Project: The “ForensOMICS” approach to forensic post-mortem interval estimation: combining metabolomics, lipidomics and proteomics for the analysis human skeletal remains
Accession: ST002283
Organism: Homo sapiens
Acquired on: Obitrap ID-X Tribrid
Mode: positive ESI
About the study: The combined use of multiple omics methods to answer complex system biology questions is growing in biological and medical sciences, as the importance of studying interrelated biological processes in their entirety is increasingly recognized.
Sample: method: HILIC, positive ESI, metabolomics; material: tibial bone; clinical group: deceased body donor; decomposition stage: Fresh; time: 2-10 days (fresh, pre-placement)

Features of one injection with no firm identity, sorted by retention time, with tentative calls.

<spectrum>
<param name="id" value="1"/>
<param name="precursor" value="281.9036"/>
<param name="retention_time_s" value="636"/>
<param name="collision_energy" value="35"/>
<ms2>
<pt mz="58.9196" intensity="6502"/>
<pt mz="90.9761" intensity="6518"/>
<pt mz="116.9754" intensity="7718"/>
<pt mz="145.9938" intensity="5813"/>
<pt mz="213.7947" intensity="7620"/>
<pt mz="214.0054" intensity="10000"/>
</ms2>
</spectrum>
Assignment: Likely inorganic or metal-containing ion.

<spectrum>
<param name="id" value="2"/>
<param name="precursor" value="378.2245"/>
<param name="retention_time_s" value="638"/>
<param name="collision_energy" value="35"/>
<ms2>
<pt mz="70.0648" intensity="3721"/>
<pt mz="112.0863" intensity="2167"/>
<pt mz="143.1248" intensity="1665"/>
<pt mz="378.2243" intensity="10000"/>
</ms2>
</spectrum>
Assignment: Ion C17H28N7O3+, likely [M+H]+ of C17H27N7O3; structure open. This scan alone may not settle the call.
Chance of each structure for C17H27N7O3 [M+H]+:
  N=C(N)NCCCC(N)C(=O)NCC(=O)NC(Cc1ccccc1)C(N)=O (in silico) 11%
  something else 89%

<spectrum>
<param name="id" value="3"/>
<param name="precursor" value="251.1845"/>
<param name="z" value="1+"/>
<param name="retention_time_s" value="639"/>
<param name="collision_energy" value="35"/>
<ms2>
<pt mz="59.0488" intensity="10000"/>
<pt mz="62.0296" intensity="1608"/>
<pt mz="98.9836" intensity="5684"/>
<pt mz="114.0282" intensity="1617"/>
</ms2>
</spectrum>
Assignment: Best ion formula, uncertain: C12H27O5+.
Chance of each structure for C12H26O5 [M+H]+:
  Tetrapropylene glycol, CC(O)COC(C)COC(C)COC(C)CO 40%
  something else 60%

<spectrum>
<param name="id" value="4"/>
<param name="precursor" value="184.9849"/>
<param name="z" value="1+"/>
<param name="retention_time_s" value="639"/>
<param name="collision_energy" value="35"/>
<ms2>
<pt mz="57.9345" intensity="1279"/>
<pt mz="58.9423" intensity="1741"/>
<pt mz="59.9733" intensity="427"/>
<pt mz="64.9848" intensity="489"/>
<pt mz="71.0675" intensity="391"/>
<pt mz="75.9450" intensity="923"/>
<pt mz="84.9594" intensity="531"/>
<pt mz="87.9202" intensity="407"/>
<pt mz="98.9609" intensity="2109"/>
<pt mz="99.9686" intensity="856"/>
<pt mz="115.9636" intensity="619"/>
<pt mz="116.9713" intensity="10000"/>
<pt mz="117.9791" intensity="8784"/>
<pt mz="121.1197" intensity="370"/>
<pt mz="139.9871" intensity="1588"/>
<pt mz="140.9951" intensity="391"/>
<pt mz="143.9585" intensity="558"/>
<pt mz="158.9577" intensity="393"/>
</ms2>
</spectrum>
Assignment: Likely inorganic or metal-containing ion.

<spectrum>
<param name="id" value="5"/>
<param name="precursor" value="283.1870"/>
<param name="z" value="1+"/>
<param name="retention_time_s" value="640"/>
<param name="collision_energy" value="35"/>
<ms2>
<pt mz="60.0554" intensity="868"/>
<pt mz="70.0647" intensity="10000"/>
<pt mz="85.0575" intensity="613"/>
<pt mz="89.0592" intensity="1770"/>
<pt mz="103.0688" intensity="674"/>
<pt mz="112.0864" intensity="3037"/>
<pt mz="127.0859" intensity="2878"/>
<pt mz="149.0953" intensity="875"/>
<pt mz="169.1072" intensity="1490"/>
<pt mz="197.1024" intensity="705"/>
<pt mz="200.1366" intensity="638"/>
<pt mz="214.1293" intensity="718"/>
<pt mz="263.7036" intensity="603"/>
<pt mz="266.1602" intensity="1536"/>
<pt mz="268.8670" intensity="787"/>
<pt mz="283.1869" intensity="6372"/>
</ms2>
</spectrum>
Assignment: Peaks explained: 266.1602 C12H20N5O2+, 127.0859 C6H11N2O+, 112.0864 C5H10N3+, 70.0647 C4H8N+. Ion C12H23N6O2+, likely [M+H]+ of C12H22N6O2; structure open.

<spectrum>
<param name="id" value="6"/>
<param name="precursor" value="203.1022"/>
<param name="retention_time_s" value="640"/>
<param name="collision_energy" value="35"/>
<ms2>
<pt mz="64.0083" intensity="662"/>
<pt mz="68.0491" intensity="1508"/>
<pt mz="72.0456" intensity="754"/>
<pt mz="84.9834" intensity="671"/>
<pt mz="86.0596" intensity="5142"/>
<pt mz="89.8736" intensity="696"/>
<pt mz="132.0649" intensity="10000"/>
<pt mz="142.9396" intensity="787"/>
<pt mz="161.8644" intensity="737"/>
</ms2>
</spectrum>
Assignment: Fragment formulas: 132.0649 C5H10NO3+, 86.0596 C4H8NO+, 68.0491 C4H6N+. [M+H]+ of C8H14N2O4; probably H-Ala-Hyp-OH, CC(N)C(=O)N1CC(O)CC1C(=O)O or a near isomer.
Chance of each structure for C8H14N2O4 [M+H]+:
  H-Ala-Hyp-OH, CC(N)C(=O)N1CC(O)CC1C(=O)O 71%
  something else 29%

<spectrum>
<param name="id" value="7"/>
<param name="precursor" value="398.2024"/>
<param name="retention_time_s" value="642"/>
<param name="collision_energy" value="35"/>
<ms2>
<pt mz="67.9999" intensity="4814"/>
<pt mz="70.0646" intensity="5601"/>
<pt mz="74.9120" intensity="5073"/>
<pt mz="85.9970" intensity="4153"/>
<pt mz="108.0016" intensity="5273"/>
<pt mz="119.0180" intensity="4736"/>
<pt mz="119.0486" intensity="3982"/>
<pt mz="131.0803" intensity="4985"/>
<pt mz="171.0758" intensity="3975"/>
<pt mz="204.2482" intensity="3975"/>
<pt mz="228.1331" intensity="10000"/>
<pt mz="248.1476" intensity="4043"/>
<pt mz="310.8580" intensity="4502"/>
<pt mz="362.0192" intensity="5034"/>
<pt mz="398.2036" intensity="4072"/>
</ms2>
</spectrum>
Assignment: Ion C17H28N5O6+, likely [M+H]+ of C17H27N5O6; structure open. This scan alone may not settle the call.

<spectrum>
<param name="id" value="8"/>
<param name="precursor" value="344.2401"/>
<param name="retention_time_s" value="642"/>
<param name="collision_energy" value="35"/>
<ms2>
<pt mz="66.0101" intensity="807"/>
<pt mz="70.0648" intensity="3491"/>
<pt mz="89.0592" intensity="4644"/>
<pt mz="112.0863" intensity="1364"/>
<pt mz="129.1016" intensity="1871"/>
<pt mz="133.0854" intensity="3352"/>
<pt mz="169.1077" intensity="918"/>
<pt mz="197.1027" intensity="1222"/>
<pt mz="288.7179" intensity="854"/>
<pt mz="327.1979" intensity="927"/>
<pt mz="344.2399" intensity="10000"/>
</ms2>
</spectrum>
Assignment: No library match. No confident formula.

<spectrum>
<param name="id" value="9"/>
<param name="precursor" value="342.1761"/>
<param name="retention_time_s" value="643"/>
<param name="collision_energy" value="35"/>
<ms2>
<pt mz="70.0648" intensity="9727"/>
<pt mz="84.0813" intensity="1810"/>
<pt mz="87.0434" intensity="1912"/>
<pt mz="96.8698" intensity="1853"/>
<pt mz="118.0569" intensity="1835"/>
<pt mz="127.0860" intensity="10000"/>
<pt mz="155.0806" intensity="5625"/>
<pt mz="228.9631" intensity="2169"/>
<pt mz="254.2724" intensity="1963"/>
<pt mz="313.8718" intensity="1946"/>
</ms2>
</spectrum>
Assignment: Best ion formula, uncertain: C14H24N5O5+. Another ion of the same compound would help confirm this.

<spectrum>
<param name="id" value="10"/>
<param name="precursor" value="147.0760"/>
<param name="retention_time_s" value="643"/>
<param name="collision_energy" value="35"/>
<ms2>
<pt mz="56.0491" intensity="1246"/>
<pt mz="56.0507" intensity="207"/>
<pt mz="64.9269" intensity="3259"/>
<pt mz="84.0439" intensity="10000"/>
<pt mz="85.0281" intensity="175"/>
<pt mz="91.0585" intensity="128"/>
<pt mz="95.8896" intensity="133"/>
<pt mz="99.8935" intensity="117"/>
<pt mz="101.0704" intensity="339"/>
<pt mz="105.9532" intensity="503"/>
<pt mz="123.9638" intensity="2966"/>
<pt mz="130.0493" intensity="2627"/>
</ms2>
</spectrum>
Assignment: [M+H]+ of C5H10N2O3, probably Glutamine, NC(=O)CCC(N)C(=O)O.
Chance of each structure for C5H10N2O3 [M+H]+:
  Glutamine, NC(=O)CCC(N)C(=O)O 90%
  something else 10%

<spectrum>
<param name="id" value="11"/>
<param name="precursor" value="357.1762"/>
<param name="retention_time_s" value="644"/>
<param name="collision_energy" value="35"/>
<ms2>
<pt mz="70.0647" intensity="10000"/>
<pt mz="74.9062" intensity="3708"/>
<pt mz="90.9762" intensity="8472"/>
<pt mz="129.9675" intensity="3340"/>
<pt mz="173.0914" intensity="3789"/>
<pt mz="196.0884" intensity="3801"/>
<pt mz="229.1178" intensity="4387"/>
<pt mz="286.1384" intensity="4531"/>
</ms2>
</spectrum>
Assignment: Ion C15H25N4O6+, likely [M+H]+ of C15H24N4O6; structure open. This scan alone may not settle the call. The spectrum may be mixed.

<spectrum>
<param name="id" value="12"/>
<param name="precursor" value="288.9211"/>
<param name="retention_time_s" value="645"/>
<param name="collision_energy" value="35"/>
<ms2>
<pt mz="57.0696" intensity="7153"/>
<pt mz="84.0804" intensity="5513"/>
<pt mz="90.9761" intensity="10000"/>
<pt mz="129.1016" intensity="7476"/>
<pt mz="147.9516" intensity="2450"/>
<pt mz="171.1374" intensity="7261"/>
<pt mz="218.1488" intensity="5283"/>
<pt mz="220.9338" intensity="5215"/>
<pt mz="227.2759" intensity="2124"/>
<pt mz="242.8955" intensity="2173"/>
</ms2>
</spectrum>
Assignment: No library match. No confident formula.

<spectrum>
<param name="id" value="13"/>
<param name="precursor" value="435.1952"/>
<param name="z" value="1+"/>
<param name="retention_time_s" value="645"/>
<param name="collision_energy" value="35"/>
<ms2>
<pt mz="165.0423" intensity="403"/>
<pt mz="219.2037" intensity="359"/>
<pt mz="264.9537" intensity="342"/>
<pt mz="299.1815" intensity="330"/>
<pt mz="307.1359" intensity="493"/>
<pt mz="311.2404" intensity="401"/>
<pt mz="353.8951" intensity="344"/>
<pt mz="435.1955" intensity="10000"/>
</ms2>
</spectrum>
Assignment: Best ion formula, uncertain: C17H28N6NaO6+. Another ion of the same compound would help confirm this.

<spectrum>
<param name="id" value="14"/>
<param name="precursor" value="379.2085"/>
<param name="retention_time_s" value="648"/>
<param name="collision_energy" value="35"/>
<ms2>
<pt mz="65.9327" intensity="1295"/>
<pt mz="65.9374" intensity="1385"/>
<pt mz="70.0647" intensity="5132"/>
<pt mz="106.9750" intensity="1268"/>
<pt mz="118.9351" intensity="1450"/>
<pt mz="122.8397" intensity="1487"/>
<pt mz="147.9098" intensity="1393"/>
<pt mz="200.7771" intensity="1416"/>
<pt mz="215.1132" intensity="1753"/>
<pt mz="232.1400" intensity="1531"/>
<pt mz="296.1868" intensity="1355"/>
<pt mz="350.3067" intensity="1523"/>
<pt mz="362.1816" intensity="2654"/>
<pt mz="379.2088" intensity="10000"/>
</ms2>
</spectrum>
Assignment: Composition C17H27N6O4+; not identified further. This scan alone may not settle the call.

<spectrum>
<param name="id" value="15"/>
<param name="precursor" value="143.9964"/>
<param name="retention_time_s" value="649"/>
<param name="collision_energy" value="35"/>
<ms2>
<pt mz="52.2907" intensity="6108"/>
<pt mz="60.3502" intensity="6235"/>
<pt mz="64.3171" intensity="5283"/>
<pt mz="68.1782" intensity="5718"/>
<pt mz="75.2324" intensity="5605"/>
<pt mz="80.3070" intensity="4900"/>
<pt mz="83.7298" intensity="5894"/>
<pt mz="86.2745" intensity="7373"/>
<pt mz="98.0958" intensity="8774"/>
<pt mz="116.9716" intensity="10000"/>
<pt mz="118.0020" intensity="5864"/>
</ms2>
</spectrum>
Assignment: Likely inorganic or metal-containing ion. This scan alone may not settle the call. The spectrum may be mixed.
